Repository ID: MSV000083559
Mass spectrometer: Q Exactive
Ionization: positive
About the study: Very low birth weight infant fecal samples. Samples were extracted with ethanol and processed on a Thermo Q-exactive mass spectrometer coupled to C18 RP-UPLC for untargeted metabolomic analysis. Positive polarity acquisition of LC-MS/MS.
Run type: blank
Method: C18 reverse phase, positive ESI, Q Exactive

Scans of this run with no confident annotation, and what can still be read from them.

spec = Spectrum(SpectrumId=1, ParentMz=466.3700, Charge="1+", RtSec=331, mz=[57.0704, 59.0610, 71.0859, 73.0289, 85.1011, 89.0599, 90.9767, 133.0862, 194.0217, 239.1493, 284.8147], intensity=[46, 6, 34, 54, 17, 100, 17, 63, 7, 68, 12], label=["C4H9+", "", "C5H11+", "C3H5O2+", "C6H13+", "", "", "", "", "C10H23O6+", ""])
-> Likely formula C24H48O7 ([M+NH4]+, ion C24H52NO7+). Class: Carboxylic acids and derivatives.
Candidates for C24H48O7 [M+NH4]+, with the chance of each: CCCCCCCCCCCCCC(=O)OCCOCCOCCOCCOCCO, p=0.07 | CCCCCCCCCCCCCOCCOCCOCCOCCOCCOC=O (in silico), p=0.07 | CCCCCCCCCCCCOCCOCCOCCOCCOCCOC(C)=O, p=0.04 | something else, p=0.82

spec = Spectrum(SpectrumId=2, ParentMz=568.5725, Charge="1+", RtSec=331, mz=[57.0340, 57.0704, 59.0496, 60.0450, 71.0863, 73.0288, 85.1012, 87.0439, 89.0598, 99.0807, 101.0965, 115.0755, 117.0913, 133.0864, 157.1225, 233.0263, 233.1763, 281.2951, 282.2780, 282.3043, 283.2823, 299.3050, 312.3256, 537.5363], intensity=[99, 7, 73, 18, 8, 20, 4, 7, 17, 7, 7, 29, 16, 5, 41, 6, 5, 29, 100, 6, 18, 29, 5, 23], label=["C3H5O+", "C4H9+", "C3H7O+", "C2H6NO+", "C5H11+", "C3H5O2+", "C6H13+", "C4H7O2+", "", "C6H11O+", "C6H13O+", "C6H11O2+", "C6H13O2+", "", "C9H17O2+", "", "", "C18H37N2+", "C18H36NO+", "", "", "C18H39N2O+", "C20H42NO+", "C34H69N2O2+ (CH5N lost)"])
-> Ion formula probably C35H74N3O2+. A better scan would help confirm this.
Candidates for C35H70N2O2 [M+NH4]+, with the chance of each: N-[2-(hexadecanoylamino)ethyl]heptadecanamide, CCCCCCCCCCCCCCCCC(=O)NCCNC(=O)CCCCCCCCCCCCCCC, p=0.26 | something else, p=0.74

spec = Spectrum(SpectrumId=3, ParentMz=520.3545, Charge="1+", RtSec=331, mz=[57.0705, 59.0497, 87.0442, 89.0598, 90.9768, 120.9419, 133.0862, 162.8672, 183.1113, 251.0464, 274.2672, 307.1098, 363.1723, 364.1761, 419.2346, 420.2379, 440.9492, 475.2998, 493.4129], intensity=[9, 12, 31, 28, 5, 5, 7, 5, 6, 28, 5, 63, 100, 27, 42, 8, 6, 8, 8], label=["C4H9+", "C3H7O+", "", "", "", "", "", "", "", "C12H12O4P+", "", "C16H20O4P+", "C20H28O4P+", "", "C24H36O4P+", "", "", "C28H44O4P+ (C2H7N lost)", ""])
-> [M+NH4]+ of C30H47O4P; best candidate, uncertain: bis(2,4-ditert-butylphenyl) ethyl phosphate, CCOP(=O)(Oc1ccc(C(C)(C)C)cc1C(C)(C)C)Oc1ccc(C(C)(C)C)cc1C(C)(C)C.
Candidates for C30H47O4P [M+NH4]+, with the chance of each: bis(2,4-ditert-butylphenyl) ethyl phosphate, CCOP(=O)(Oc1ccc(C(C)(C)C)cc1C(C)(C)C)Oc1ccc(C(C)(C)C)cc1C(C)(C)C, p=0.52 | something else, p=0.48

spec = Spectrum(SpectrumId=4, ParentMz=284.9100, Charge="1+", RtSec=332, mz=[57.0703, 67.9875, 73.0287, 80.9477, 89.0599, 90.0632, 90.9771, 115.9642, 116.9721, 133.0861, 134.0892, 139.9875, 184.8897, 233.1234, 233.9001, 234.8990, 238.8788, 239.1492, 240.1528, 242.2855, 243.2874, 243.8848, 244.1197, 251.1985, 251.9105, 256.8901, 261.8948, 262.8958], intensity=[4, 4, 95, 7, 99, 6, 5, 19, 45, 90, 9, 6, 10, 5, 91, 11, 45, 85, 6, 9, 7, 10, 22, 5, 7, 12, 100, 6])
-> Likely inorganic or metal-containing ion.

spec = Spectrum(SpectrumId=5, ParentMz=582.5934, Charge="1+", RtSec=332, mz=[281.2949, 282.2783, 283.2822, 299.3052, 300.3086, 537.5356, 538.5396], intensity=[35, 100, 18, 27, 4, 17, 7], label=["C18H37N2+", "C18H36NO+", "", "C18H39N2O+", "", "C34H69N2O2+ (C2H7N lost)", ""])
-> Tentatively N-[2-(hexadecanoylamino)ethyl]octadecanamide, CCCCCCCCCCCCCCCCCC(=O)NCCNC(=O)CCCCCCCCCCCCCCC or a related isomer (C36H72N2O2, [M+NH4]+).
Candidates for C36H72N2O2 [M+NH4]+, with the chance of each: N-[2-(hexadecanoylamino)ethyl]octadecanamide, CCCCCCCCCCCCCCCCCC(=O)NCCNC(=O)CCCCCCCCCCCCCCC, p=0.50 | something else, p=0.50

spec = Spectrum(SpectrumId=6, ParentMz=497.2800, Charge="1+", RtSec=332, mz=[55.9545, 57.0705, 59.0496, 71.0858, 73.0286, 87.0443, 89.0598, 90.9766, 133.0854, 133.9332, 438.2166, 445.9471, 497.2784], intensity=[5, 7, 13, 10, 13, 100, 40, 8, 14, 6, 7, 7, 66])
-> Composition C28H43NaO4P+; not identified further. Another ion of the same compound would help confirm this.

spec = Spectrum(SpectrumId=7, ParentMz=492.3243, Charge="1+", RtSec=332, mz=[57.0704, 251.0466, 307.1088, 308.1107, 363.1725, 364.1755, 419.2350, 420.2383, 475.2977, 476.3006], intensity=[10, 42, 54, 9, 100, 23, 37, 11, 18, 6], label=["C4H9+", "C12H12O4P+", "C16H20O4P+", "", "C20H28O4P+", "", "C24H36O4P+ (C4H11N lost)", "", "C28H44O4P+ (NH3 lost)", ""])
-> [M+NH4]+ of C28H43O4P; best candidate, uncertain: bis(2,4-ditert-butylphenyl) hydrogen phosphate, CC(C)(C)c1ccc(OP(=O)(O)Oc2ccc(C(C)(C)C)cc2C(C)(C)C)c(C(C)(C)C)c1. Class: Organic phosphoric acids and derivatives.
Candidates for C28H43O4P [M+NH4]+, with the chance of each: bis(2,4-ditert-butylphenyl) hydrogen phosphate, CC(C)(C)c1ccc(OP(=O)(O)Oc2ccc(C(C)(C)C)cc2C(C)(C)C)c(C(C)(C)C)c1, p=0.64 | bis(2,6-ditert-butylphenyl) hydrogen phosphate, CC(C)(C)c1cccc(C(C)(C)C)c1OP(=O)(O)Oc1c(C(C)(C)C)cccc1C(C)(C)C, p=0.04 | bis(3,5-ditert-butylphenyl) hydrogen phosphate, CC(C)(C)c1cc(OP(=O)(O)Oc2cc(C(C)(C)C)cc(C(C)(C)C)c2)cc(C(C)(C)C)c1, p=0.03 | something else, p=0.29

spec = Spectrum(SpectrumId=8, ParentMz=328.1977, Charge="1+", RtSec=333, mz=[73.0288, 89.0598, 90.9767, 118.9674, 133.0858, 177.1122, 235.8952, 240.8734, 245.8785, 263.8901, 264.8898, 270.0981, 283.1753], intensity=[49, 100, 68, 5, 52, 14, 11, 7, 4, 36, 6, 4, 38], label=["C3H5O2+", "C4H9O2+ (*CCOCCO)", "", "", "", "C8H17O4+ (*CCOCCOCCOCCO)", "", "", "", "", "", "", "C12H27O7+ (CH3NO lost)"])
-> Likely O=COCCOCCOCCOCCOCCOCCO (C13H26O8, [M+NH4]+). Class: Carboxylic acids and derivatives. A better scan would help confirm this.
Candidates for C13H26O8 [M+NH4]+, with the chance of each: O=COCCOCCOCCOCCOCCOCCO, p=0.70 | something else, p=0.30

spec = Spectrum(SpectrumId=9, ParentMz=344.2287, Charge="1+", RtSec=333, mz=[80.9481, 87.0441, 89.0598, 105.0336, 133.0860, 163.0756, 177.1121, 327.2014, 328.2050], intensity=[5, 7, 100, 22, 71, 21, 15, 33, 7], label=["", "C4H7O2+", "C4H9O2+ (*CCOCCO)", "C7H5O+", "", "C10H11O2+", "C8H17O4+ (*CCOCCOCCOCCO)", "C14H31O8+ (NH3 lost)", ""])
-> Likely heptaethylene glycol, OCCOCCOCCOCCOCCOCCOCCO (C14H30O8, [M+NH4]+). Class: Organooxygen compounds.
Candidates for C14H30O8 [M+NH4]+, with the chance of each: heptaethylene glycol, OCCOCCOCCOCCOCCOCCOCCO, p=0.86 | something else, p=0.14

spec = Spectrum(SpectrumId=10, ParentMz=565.5700, Charge="1+", RtSec=335, mz=[281.2932, 282.2778, 282.3044, 283.2820, 299.3050, 309.3262, 310.3091, 311.3139, 327.3373, 429.8877, 565.5682], intensity=[32, 100, 5, 19, 20, 35, 99, 16, 7, 4, 15], label=["C18H37N2+", "C18H36NO+", "", "", "C18H39N2O+", "C20H41N2+", "C20H40NO+", "", "C20H43N2O+", "", "C36H73N2O2+ (precursor)"])
-> [M+H]+ of C36H72N2O2; probably N-[2-(hexadecanoylamino)ethyl]octadecanamide, CCCCCCCCCCCCCCCCCC(=O)NCCNC(=O)CCCCCCCCCCCCCCC or a near isomer. Class: Fatty Acyls.
Candidates for C36H72N2O2 [M+H]+, with the chance of each: N-[2-(hexadecanoylamino)ethyl]octadecanamide, CCCCCCCCCCCCCCCCCC(=O)NCCNC(=O)CCCCCCCCCCCCCCC, p=0.73 | something else, p=0.27

spec = Spectrum(SpectrumId=11, ParentMz=406.3555, Charge="1+", RtSec=336, mz=[57.0704, 71.0860, 73.0288, 85.1015, 89.0598, 133.0860, 151.0963, 161.0818, 179.0917, 360.3268, 361.3330], intensity=[16, 7, 100, 7, 35, 7, 34, 4, 17, 6, 4], label=["C4H9+", "C5H11+", "C3H5O2+", "C6H13+", "", "", "C6H15O4+", "C7H13O4+", "C7H15O5+", "", "C21H45O4+ (CH3NO lost)"])
-> Likely formula C22H44O5 ([M+NH4]+, ion C22H48NO5+). A better scan would help confirm this.
Candidates for C22H44O5 [M+NH4]+, with the chance of each: CCCCCCCCCCCCCCCOCCOCCOCCOC=O (in silico), p=0.12 | something else, p=0.88

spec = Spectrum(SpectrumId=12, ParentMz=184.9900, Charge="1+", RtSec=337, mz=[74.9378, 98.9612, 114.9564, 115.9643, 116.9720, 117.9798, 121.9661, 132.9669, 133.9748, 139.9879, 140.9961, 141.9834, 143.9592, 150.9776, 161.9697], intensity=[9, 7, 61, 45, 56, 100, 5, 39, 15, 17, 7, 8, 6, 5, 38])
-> Likely inorganic or metal-containing ion.

spec = Spectrum(SpectrumId=13, ParentMz=537.5356, Charge="1+", RtSec=337, mz=[281.2948, 282.2782, 283.2822, 299.3052, 300.3083, 537.5355], intensity=[35, 100, 18, 28, 5, 6], label=["C18H37N2+", "C18H36NO+", "", "C18H39N2O+", "", "C34H69N2O2+ (precursor)"])
-> Tentatively N-[2-(hexadecanoylamino)ethyl]hexadecanamide, CCCCCCCCCCCCCCCC(=O)NCCNC(=O)CCCCCCCCCCCCCCC or a related isomer (C34H68N2O2, [M+H]+). Class: Fatty Acyls.
Candidates for C34H68N2O2 [M+H]+, with the chance of each: N-[2-(hexadecanoylamino)ethyl]hexadecanamide, CCCCCCCCCCCCCCCC(=O)NCCNC(=O)CCCCCCCCCCCCCCC, p=0.68 | something else, p=0.32

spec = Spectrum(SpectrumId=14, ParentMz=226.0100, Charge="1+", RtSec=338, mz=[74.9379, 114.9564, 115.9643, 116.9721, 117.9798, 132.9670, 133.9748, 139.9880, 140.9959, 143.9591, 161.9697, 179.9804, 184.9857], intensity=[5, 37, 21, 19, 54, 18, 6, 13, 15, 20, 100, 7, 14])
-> Likely inorganic or metal-containing ion.

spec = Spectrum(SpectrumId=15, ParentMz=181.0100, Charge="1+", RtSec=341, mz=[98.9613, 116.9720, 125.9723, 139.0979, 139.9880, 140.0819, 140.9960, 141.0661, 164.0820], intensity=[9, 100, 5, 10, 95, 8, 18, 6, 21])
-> Likely inorganic or metal-containing ion. A better scan would help confirm this.

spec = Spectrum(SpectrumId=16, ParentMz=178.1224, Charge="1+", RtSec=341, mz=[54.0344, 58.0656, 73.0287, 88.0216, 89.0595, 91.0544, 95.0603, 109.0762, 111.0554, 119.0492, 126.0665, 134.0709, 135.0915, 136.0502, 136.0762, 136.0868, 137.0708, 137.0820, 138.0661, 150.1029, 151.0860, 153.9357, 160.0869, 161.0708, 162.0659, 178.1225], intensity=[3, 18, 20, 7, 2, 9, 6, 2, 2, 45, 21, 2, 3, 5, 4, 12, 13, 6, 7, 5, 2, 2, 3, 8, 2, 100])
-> Likely formula C11H15NO ([M+H]+, ion C11H16NO+).

spec = Spectrum(SpectrumId=17, ParentMz=610.6270, Charge="1+", RtSec=343, mz=[59.0495, 76.9291, 91.0578, 114.9567, 132.0095, 186.0202, 281.2952, 282.2782, 283.2843, 299.3047, 309.3262, 310.3095, 311.3135, 327.3366, 355.1621, 511.3944, 521.8134, 565.5653, 566.5707], intensity=[5, 5, 7, 5, 5, 5, 41, 96, 11, 21, 33, 100, 11, 22, 6, 6, 6, 20, 9], label=["C3H7O+", "", "", "", "", "", "C18H37N2+", "C18H36NO+", "", "C18H39N2O+", "C20H41N2+", "C20H40NO+", "", "C20H43N2O+", "", "", "", "C36H73N2O2+ (C2H7N lost)", ""])
-> Ion formula probably C38H80N3O2+. Another ion of the same compound would help confirm this.

spec = Spectrum(SpectrumId=18, ParentMz=388.2542, Charge="1+", RtSec=351, mz=[87.0441, 89.0599, 133.0860, 134.0894, 177.1123, 233.9003, 251.9105, 301.9018, 319.9109, 371.2274], intensity=[5, 100, 63, 5, 17, 5, 13, 5, 11, 20], label=["C4H7O2+", "C4H9O2+ (*CCOCCO)", "", "", "C8H17O4+ (*CCOCCOCCOCCO)", "", "", "", "", "C16H35O9+ (NH3 lost)"])
-> Likely Octaethylene glycol, OCCOCCOCCOCCOCCOCCOCCOCCO (C16H34O9, [M+NH4]+). Class: Organooxygen compounds.
Candidates for C16H34O9 [M+NH4]+, with the chance of each: Octaethylene glycol, OCCOCCOCCOCCOCCOCCOCCOCCO, p=0.88 | something else, p=0.12

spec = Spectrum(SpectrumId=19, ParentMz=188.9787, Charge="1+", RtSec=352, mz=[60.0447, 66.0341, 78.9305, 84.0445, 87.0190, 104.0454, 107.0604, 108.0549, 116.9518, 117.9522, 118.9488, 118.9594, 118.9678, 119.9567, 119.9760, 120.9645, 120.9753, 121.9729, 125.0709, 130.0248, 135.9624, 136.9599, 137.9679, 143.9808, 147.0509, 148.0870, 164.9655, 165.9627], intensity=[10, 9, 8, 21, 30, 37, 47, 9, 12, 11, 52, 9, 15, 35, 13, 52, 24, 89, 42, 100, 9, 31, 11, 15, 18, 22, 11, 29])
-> Likely inorganic or metal-containing ion.
